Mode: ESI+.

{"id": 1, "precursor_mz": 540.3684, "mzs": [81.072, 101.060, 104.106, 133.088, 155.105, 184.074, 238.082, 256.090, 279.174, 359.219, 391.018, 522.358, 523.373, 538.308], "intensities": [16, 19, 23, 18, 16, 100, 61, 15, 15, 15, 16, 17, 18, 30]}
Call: Losses from the precursor: H2O to 522.358. Small ions: 101.060 C5H9O2+. It comes off at 302 s.

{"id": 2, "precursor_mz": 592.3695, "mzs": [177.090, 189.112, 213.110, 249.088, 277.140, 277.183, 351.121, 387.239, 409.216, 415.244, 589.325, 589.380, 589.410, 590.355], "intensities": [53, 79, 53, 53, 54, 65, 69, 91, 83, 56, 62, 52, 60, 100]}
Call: Composition C29H54NO11+; not identified further. This scan alone may not settle the call. It comes off at 301 s.

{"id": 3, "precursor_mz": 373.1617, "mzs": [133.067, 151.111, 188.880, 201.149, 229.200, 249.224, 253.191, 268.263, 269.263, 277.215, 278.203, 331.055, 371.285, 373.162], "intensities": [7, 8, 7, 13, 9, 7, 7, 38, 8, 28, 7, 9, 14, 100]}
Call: Best ion formula, uncertain: C19H26NaO6+. This scan alone may not settle the call. It comes off at 307 s.

{"id": 4, "precursor_mz": 475.1962, "mzs": [105.033, 117.093, 118.095, 149.030, 149.059, 150.060, 163.077, 193.084, 211.093, 257.099, 261.116, 341.097, 473.252, 473.292], "intensities": [12, 12, 5, 11, 100, 12, 6, 23, 7, 12, 5, 9, 6, 10], "label": ["C7H5O+", "", "", "", "C9H9O2+", "", "", "", "", "", "", "", "", ""]}
Call: Best ion formula, uncertain: C25H31O9+. This scan alone may not settle the call. It comes off at 297 s.

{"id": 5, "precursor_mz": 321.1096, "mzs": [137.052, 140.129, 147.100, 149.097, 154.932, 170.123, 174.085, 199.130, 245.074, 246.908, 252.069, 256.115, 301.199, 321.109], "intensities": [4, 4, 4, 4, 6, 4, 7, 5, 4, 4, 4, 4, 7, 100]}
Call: Best ion formula, uncertain: C18H18NaO4+. This scan alone may not settle the call. It comes off at 309 s.

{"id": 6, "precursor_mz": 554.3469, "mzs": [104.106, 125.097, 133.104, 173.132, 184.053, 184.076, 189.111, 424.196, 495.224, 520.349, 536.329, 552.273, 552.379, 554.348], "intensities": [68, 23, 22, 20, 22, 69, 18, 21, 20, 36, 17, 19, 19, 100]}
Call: Small ions: 173.132 C13H17+, 104.106 C5H14NO+. Possible markers: 104.106 (choline). It comes off at 299 s.

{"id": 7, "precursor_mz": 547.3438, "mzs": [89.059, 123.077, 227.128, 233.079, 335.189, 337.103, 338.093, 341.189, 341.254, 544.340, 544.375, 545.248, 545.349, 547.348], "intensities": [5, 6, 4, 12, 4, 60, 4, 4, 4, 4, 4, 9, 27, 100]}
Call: Best ion formula, uncertain: C28H51O10+. This scan alone may not settle the call. It comes off at 302 s.

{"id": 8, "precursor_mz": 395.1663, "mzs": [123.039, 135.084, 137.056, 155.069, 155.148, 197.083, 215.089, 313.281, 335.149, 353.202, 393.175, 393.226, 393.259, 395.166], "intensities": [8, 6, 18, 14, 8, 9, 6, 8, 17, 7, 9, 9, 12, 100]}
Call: Best ion formula, uncertain: C18H28NaO8+. It comes off at 309 s.

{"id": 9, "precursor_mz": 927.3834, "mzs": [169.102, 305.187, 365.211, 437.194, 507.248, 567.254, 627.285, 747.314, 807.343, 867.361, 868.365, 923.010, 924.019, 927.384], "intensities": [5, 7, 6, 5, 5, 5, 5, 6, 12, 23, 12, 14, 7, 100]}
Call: Losses from the precursor: C2H4O2 to 867.361. Small ions: 169.102 C13H13+. It comes off at 305 s.

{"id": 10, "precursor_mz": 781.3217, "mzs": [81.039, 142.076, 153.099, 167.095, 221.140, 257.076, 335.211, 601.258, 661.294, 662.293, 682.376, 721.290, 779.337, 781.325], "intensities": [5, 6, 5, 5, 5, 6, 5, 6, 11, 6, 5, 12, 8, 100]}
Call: Best ion formula, uncertain: C36H54NaO17+. This scan alone may not settle the call. It comes off at 298 s.

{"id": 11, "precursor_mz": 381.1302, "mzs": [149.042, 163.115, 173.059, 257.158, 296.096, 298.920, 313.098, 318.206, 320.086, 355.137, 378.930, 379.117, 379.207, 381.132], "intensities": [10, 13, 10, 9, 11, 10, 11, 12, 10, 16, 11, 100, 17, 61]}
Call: Best ion formula, uncertain: C20H22NaO6+. This scan alone may not settle the call. It comes off at 296 s.

{"id": 12, "precursor_mz": 367.1866, "mzs": [134.983, 152.995, 162.979, 180.990, 181.989, 199.000, 237.054, 255.065, 297.170, 311.123, 349.175, 365.137, 365.224, 367.189], "intensities": [12, 15, 12, 69, 5, 17, 12, 10, 4, 23, 10, 100, 6, 11], "label": ["C3H4O4P+", "C3H6O5P+", "C4H4O5P+", "C4H6O6P+", "", "C4H8O7P+", "", "", "", "C12H24O7P+", "C16H30O6P+", "", "", "C16H32O7P+ precursor"]}
Call: Best ion formula, uncertain: C16H32O7P+. It comes off at 302 s.

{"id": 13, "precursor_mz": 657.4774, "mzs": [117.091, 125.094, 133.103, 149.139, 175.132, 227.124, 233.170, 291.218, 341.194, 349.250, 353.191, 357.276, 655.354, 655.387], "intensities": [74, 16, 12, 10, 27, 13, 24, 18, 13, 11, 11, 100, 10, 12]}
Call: Best ion formula, uncertain: C33H69O12+. This scan alone may not settle the call. It comes off at 312 s.

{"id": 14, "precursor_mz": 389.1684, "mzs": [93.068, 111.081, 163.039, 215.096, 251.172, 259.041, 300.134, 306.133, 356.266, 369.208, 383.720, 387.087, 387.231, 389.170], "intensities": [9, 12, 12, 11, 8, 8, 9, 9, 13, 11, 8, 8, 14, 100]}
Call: Best ion formula, uncertain: C16H31NaO7P+. This ion alone may not settle the call. It comes off at 303 s.

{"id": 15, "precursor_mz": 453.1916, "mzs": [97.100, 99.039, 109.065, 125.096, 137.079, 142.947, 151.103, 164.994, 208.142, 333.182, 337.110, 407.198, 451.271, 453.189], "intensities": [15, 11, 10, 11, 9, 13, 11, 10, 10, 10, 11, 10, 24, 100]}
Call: Small ions: 109.065 C7H9O+. It comes off at 309 s.

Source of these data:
Organism: Homo sapiens
MS platform: maXis
Material: feces
Data set: Danone fermentation study
MassIVE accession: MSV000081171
